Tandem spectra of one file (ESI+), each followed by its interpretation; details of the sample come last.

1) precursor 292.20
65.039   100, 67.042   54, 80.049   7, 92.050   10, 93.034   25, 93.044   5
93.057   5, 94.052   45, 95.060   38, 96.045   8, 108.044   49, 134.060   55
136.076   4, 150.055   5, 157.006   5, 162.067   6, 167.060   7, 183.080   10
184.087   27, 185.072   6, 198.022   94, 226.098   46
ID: By mass alone: 134.060 C8H8NO+, 96.045 C5H6NO+, 95.060 C5H7N2+, 93.044 C5H5N2+, 92.050 C6H6N+, 80.049 C5H6N+, 65.039 C5H5+. Formula: undetermined. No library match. Retention 267 s.

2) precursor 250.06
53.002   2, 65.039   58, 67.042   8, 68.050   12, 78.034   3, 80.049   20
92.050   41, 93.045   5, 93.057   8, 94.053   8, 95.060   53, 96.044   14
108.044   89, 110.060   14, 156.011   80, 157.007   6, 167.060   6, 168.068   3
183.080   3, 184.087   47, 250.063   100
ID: By mass alone: 110.060 C6H8NO+, 108.044 C6H6NO+, 96.044 C5H6NO+, 95.060 C5H7N2+, 93.045 C5H5N2+, 92.050 C6H6N+, 80.049 C5H6N+, 68.050 C4H6N+, 65.039 C5H5+. Formula: undetermined. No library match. Retention 270 s.

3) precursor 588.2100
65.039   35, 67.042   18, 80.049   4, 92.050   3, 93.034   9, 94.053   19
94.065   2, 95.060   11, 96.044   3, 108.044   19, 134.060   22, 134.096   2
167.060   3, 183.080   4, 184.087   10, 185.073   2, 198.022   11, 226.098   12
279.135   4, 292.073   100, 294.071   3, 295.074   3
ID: By mass alone: 134.060 C8H8NO+, 108.044 C6H6NO+, 95.060 C5H7N2+, 93.034 C6H5O+, 65.039 C5H5+. Formula: undetermined. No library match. Retention 270 s.

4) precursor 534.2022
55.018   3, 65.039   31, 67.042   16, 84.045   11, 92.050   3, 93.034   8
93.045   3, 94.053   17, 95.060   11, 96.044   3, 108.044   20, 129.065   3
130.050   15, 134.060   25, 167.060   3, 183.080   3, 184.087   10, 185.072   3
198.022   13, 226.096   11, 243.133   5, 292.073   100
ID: By mass alone: 134.060 C8H8NO+, 130.050 C5H8NO3+, 108.044 C6H6NO+, 95.060 C5H7N2+, 93.034 C6H5O+, 84.045 C4H6NO+, 65.039 C5H5+. Formula: undetermined. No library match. Retention 271 s.

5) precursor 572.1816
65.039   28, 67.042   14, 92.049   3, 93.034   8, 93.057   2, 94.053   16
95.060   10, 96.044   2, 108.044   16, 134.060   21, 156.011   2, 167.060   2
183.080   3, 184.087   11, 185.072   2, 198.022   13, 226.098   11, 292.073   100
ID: By mass alone: 134.060 C8H8NO+, 108.044 C6H6NO+, 95.060 C5H7N2+, 93.034 C6H5O+, 65.039 C5H5+. Formula: undetermined. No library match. Retention 272 s.

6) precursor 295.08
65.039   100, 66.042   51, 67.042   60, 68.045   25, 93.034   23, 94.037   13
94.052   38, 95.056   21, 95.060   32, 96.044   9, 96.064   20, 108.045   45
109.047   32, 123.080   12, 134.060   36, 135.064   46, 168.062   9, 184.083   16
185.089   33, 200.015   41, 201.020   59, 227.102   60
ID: By mass alone: 108.045 C6H6NO+, 96.044 C5H6NO+, 95.060 C5H7N2+, 93.034 C6H5O+, 65.039 C5H5+. Formula: undetermined. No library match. Retention 273 s.

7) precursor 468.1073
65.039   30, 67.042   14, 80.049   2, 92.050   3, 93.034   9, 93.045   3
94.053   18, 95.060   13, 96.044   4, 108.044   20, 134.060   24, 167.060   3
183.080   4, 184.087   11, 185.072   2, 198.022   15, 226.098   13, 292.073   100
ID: By mass alone: 134.060 C8H8NO+, 108.044 C6H6NO+, 95.060 C5H7N2+, 93.034 C6H5O+, 65.039 C5H5+. Formula: undetermined. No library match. Retention 273 s.

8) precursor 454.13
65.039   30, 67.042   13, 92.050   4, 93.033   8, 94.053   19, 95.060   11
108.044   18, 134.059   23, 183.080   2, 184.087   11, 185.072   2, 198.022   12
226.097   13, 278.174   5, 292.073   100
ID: By mass alone: 108.044 C6H6NO+, 95.060 C5H7N2+, 93.033 C6H5O+, 65.039 C5H5+. Formula: undetermined. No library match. Retention 276 s.

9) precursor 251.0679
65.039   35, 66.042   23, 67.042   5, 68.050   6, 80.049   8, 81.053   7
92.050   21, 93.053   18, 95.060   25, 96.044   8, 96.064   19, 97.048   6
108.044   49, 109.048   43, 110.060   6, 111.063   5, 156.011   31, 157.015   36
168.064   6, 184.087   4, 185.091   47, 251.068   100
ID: Sulfapyridine, Nc1ccc(S(=O)(=O)Nc2ccccn2)cc1; C11H11N3O2S, [M+H]+. No standard was run. Class: Benzene and substituted derivatives. What was isolated is the M+1 isotope of that ion. Retention 277 s.

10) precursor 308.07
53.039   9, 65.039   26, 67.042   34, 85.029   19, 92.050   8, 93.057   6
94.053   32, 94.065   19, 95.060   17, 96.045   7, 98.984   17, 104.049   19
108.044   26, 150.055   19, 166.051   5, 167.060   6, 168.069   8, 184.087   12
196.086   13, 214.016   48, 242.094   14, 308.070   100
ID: By mass alone: 108.044 C6H6NO+, 104.049 C7H6N+, 96.045 C5H6NO+, 95.060 C5H7N2+, 94.065 C6H8N+, 92.050 C6H6N+, 85.029 C4H5O2+, 65.039 C5H5+. Formula: undetermined. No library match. Retention 277 s.

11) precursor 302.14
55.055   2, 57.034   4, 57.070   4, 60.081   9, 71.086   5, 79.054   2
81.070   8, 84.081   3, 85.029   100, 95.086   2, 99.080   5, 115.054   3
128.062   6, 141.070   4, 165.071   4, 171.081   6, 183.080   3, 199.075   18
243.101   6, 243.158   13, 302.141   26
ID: By mass alone: 99.080 C6H11O+, 85.029 C4H5O2+, 81.070 C6H9+, 60.081 C3H10N+. Often a marker: 85.029 (the acylcarnitine marker); isomers are possible. Formula: undetermined. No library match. Retention 279 s.

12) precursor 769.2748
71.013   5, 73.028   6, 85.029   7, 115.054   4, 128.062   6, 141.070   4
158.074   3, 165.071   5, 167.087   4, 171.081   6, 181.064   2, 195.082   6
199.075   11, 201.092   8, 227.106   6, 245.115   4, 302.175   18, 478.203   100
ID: By mass alone: 85.029 C4H5O2+, 73.028 C3H5O2+. Formula: undetermined. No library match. Retention 282 s.

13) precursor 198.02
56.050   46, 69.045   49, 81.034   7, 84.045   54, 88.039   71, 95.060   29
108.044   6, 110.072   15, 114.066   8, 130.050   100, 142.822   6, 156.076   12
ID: By mass alone: 108.044 C6H6NO+. Formula: undetermined. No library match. Retention 285 s.

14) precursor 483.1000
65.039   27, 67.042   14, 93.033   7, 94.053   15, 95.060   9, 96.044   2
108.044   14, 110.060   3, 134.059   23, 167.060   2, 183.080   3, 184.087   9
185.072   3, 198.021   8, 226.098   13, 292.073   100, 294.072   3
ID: By mass alone: 108.044 C6H6NO+, 95.060 C5H7N2+, 93.033 C6H5O+, 65.039 C5H5+. Formula: undetermined. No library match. Retention 286 s.

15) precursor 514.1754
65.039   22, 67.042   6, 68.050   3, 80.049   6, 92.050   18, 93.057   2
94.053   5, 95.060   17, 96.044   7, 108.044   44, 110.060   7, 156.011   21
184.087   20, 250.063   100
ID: By mass alone: 110.060 C6H8NO+, 108.044 C6H6NO+, 96.044 C5H6NO+, 95.060 C5H7N2+, 92.050 C6H6N+, 80.049 C5H6N+, 65.039 C5H5+. Formula: undetermined. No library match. Retention 287 s.

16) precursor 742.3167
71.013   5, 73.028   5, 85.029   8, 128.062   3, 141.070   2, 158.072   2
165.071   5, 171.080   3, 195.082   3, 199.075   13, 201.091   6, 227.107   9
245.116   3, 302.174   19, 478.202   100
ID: By mass alone: 85.029 C4H5O2+, 73.028 C3H5O2+, 71.013 C3H3O2+. Formula: undetermined. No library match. Retention 287 s.

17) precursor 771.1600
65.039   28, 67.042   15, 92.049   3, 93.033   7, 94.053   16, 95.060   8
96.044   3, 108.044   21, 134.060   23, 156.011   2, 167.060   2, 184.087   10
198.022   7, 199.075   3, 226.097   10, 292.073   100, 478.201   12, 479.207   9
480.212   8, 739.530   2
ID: By mass alone: 134.060 C8H8NO+, 108.044 C6H6NO+, 95.060 C5H7N2+, 93.033 C6H5O+, 65.039 C5H5+. Formula: undetermined. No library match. Retention 292 s.

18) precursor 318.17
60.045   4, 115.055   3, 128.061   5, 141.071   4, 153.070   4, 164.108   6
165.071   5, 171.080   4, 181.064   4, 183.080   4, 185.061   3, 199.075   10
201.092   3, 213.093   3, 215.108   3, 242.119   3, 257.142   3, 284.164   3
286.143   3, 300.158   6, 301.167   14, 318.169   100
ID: By mass alone: 153.070 C12H9+, 115.055 C9H7+, 60.045 C2H6NO+. Formula: undetermined. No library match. Retention 299 s.

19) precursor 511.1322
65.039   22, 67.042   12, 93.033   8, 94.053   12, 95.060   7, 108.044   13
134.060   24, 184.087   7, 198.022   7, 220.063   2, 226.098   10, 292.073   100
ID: By mass alone: 108.044 C6H6NO+, 95.060 C5H7N2+, 93.033 C6H5O+, 65.039 C5H5+. Formula: undetermined. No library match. Retention 300 s.

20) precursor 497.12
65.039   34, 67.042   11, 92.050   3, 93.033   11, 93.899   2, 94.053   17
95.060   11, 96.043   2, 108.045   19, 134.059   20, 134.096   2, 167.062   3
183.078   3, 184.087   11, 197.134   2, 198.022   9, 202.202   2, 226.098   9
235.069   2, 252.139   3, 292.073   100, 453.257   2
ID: By mass alone: 108.045 C6H6NO+, 95.060 C5H7N2+, 93.033 C6H5O+, 65.039 C5H5+. Formula: undetermined. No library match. Retention 301 s.

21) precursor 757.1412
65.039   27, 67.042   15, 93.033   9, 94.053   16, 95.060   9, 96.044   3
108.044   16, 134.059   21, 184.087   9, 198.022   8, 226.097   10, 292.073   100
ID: By mass alone: 108.044 C6H6NO+, 95.060 C5H7N2+, 93.033 C6H5O+, 65.039 C5H5+. Formula: undetermined. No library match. Retention 304 s.

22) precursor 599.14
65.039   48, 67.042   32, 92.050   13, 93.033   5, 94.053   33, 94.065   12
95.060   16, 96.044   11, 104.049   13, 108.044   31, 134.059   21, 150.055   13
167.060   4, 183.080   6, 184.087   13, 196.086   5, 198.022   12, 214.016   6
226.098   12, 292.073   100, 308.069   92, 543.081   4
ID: By mass alone: 108.044 C6H6NO+, 96.044 C5H6NO+, 95.060 C5H7N2+, 94.065 C6H8N+, 93.033 C6H5O+, 92.050 C6H6N+, 65.039 C5H5+. Formula: undetermined. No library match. Retention 307 s.

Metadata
Sample origin: Homo sapiens
Acquired on: Q Exactive
Extract: chloroform/methanol/water (1:3:1)
Clinical group: resistant hypertension patients
Method: pHILIC, Q Exactive, positive mode MS/MS
Material: urine
Smoking: NonSmoker
Project: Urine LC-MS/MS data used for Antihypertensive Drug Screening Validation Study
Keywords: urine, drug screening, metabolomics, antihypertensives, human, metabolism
